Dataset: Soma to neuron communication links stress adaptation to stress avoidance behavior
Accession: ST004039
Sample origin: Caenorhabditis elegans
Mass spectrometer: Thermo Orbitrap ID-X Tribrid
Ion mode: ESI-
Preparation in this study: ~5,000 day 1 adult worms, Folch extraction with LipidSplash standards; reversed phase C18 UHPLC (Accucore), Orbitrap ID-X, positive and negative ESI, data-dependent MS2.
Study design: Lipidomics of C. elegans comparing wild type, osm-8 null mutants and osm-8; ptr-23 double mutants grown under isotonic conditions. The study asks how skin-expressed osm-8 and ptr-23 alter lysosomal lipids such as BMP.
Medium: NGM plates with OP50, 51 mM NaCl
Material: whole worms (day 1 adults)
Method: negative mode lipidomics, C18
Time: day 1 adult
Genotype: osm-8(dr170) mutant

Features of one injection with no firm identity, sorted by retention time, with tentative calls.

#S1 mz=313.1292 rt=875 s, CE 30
59.0138 100 C2H3O2-
87.0089 31 C3H3O3-
91.0222 41
236.2082 21
Annotation: Best ion formula, uncertain: C15H21O7-. This scan alone may not settle the call. The spectrum may be mixed.

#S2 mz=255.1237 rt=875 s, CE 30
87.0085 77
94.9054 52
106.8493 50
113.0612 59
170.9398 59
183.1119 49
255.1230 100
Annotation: Ion formula C13H19O5-; adduct and structure open. This scan alone may not settle the call. The spectrum may be mixed.

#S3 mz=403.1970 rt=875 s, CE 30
59.0138 100 C2H3O2-
102.8582 18
113.0608 23 C6H9O2-
403.1967 22 precursor
Annotation: Best ion formula, uncertain: C19H31O9-. The spectrum may be mixed.

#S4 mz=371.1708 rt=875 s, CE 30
59.0138 100 C2H3O2-
87.0090 31 C3H3O3-
269.0261 33
337.2793 37
353.2697 40
Annotation: Best ion formula, uncertain: C18H27O8-. The spectrum may be mixed.

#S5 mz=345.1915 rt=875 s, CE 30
50.9547 17
52.0073 17
57.0348 15 C3H5O-
59.0137 100 C2H3O2-
61.0402 16
87.0086 19 C3H3O3-
173.2184 15
Annotation: Best ion formula, uncertain: C17H29O7-. The spectrum may be mixed.

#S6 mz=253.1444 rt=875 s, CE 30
57.0550 23
84.0385 23
166.1716 24
209.1555 100 C13H21O2- loss of CO2
232.8197 23
253.1445 22 precursor
Annotation: Best ion formula, uncertain: C14H21O4-. The spectrum may be mixed.
Possible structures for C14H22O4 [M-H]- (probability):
  C=C1C(=O)OC(CCCCCCCC)C1C(=O)O, p=26%
  other, p=74%

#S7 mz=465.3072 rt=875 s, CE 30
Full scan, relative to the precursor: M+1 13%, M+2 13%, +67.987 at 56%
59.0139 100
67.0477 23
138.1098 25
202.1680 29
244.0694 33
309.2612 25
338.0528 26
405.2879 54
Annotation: Neutral losses: C2H4O2 to 405.2879.

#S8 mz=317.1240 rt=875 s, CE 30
57.0345 43 C3H5O-
59.0137 100 C2H3O2-
59.0374 21
87.0087 47 C3H3O3-
87.0452 23 C4H7O2-
99.0454 83 C5H7O2-
113.0611 37 C6H9O2-
119.8860 19
122.9086 22
234.9782 21
295.0266 21
Annotation: Best ion formula, uncertain: C14H21O8-. The spectrum may be mixed.

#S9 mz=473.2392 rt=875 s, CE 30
59.0139 100 C2H3O2-
87.0094 29 C3H3O3-
97.0661 30 C6H9O-
99.0456 21 C5H7O2-
119.9138 22
Annotation: Best ion formula, uncertain: C23H37O10-. This ion alone may not settle the call. The spectrum may be mixed.

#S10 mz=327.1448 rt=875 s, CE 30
59.0138 100 C2H3O2-
113.0605 52 C6H9O2-
152.0281 37
160.8418 36
309.2472 38
Annotation: Best ion formula, uncertain: C16H23O7-. This scan alone may not settle the call. The spectrum may be mixed.

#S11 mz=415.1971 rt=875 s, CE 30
59.0137 100 C2H3O2-
87.0088 22 C3H3O3-
143.0717 27 C7H11O3-
279.8523 14
Annotation: Best ion formula, uncertain: C20H31O9-. The spectrum may be mixed.

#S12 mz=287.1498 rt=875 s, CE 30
59.0138 100 C2H3O2-
87.0087 4 C3H3O3-
97.0661 5 C6H9O-
203.9739 10
227.9738 12
Annotation: Best ion formula, uncertain: C14H23O6-. The spectrum may be mixed.

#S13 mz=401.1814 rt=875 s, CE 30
52.9576 23
59.0139 100 C2H3O2-
85.9850 22
86.8791 24
87.0090 30 C3H3O3-
Annotation: Best ion formula, uncertain: C19H29O9-. This scan alone may not settle the call. The spectrum may be mixed.

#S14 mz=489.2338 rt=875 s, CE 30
59.0139 100 C2H3O2-
73.0686 33
87.0087 65 C3H3O3-
128.8745 34
413.4451 37
Annotation: Best ion formula, uncertain: C23H37O11-. This scan alone may not settle the call. The spectrum may be mixed.

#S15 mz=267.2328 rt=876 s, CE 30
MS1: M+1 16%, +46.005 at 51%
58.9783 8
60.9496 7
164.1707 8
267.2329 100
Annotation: Ion formula C17H31O2-; adduct and structure open. This scan alone may not settle the call.

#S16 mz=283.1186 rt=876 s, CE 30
57.0346 91 C3H5O-
59.0137 92 C2H3O2-
83.0498 97 C5H7O-
201.0243 100
Annotation: Best ion formula, uncertain: C14H19O6-. The spectrum may be mixed.

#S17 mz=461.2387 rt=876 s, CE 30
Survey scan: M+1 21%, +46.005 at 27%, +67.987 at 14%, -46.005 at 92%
58.9357 14
59.0138 100 C2H3O2-
61.9879 13
113.0604 25 C6H9O2-
Annotation: Best ion formula, uncertain: C22H37O10-.

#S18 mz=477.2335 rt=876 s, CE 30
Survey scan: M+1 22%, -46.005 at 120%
57.0346 17 C3H5O-
59.0139 100 C2H3O2-
81.8791 16
97.0662 26 C6H9O-
99.0457 21 C5H7O2-
219.0970 17
Annotation: Best ion formula, uncertain: C22H37O11-.

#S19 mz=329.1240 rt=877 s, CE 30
59.0138 100 C2H3O2-
68.9773 22
87.0090 51 C3H3O3-
109.0647 22
112.1087 24
261.7468 21
Annotation: Best ion formula, uncertain: C15H21O8-. The spectrum may be mixed.

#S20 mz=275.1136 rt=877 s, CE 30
59.0137 100 C2H3O2-
88.0620 51
143.0719 63 C7H11O3-
275.1156 57 precursor
Annotation: Best ion formula, uncertain: C12H19O7-. This scan alone may not settle the call. The spectrum may be mixed.

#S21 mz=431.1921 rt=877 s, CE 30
57.0345 38 C3H5O-
59.0139 100 C2H3O2-
87.0090 63 C3H3O3-
97.0654 33 C6H9O-
113.0614 37 C6H9O2-
Annotation: Best ion formula, uncertain: C20H31O10-. The spectrum may be mixed.

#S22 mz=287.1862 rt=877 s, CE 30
59.0138 100 C2H3O2-
185.9620 5
203.9740 10
227.9741 11
228.9808 3
Annotation: Best ion formula, uncertain: C15H27O5-. This ion alone may not settle the call. The spectrum may be mixed.

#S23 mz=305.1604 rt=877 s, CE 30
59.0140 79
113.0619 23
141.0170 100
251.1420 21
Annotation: Ion formula C14H25O7-; adduct and structure open. This scan alone may not settle the call. The spectrum may be mixed.

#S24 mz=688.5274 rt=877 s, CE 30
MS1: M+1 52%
100.9338 8
168.8029 7
227.2014 100 C14H27O2-
239.2024 20 C15H27O2-
253.2166 12 C16H29O2-
267.2337 15 C17H31O2-
401.2280 6
688.5211 19 precursor
Annotation: C38H75NO7P-; most likely C38H76NO7P as [M-H]-. No structure assigned. Class: Glycerophospholipids.

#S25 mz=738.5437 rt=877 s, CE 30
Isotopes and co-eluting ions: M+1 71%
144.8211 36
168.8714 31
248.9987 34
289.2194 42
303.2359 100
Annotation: Best ion formula, uncertain: C42H77NO7P-. This scan alone may not settle the call.

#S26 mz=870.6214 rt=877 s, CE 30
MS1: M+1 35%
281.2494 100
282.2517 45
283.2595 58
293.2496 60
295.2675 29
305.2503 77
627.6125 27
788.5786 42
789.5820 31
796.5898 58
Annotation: C48H89NO10P-; most likely C46H86NO8P as [M+CH3COO]-. No structure assigned.

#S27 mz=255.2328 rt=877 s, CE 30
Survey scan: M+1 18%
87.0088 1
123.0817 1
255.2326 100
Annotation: Best ion formula, uncertain: C16H31O2-. This scan alone may not settle the call.

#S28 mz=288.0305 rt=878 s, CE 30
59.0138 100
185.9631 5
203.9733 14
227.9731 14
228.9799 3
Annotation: Ranked ion formulas (unconfirmed): C11H12Cl2N3O2- (score 0.65, explains 78%). If right, neutral C11H13Cl2N3O2, [M-H]-. Under C11H12Cl2N3O2-: main product ions: 227.9731 C8H4Cl2N3O-, 203.9733 C6H4Cl2N3O-, 185.9631 C6H2Cl2N3-, 59.0138 C2H3O2-. The spectrum may be mixed.

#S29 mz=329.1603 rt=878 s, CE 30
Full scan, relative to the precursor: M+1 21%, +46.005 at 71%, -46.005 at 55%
59.0138 100 C2H3O2-
143.0715 31 C7H11O3-
311.2234 22
329.1616 51 precursor
Annotation: Best ion formula, uncertain: C16H25O7-. This scan alone may not settle the call.
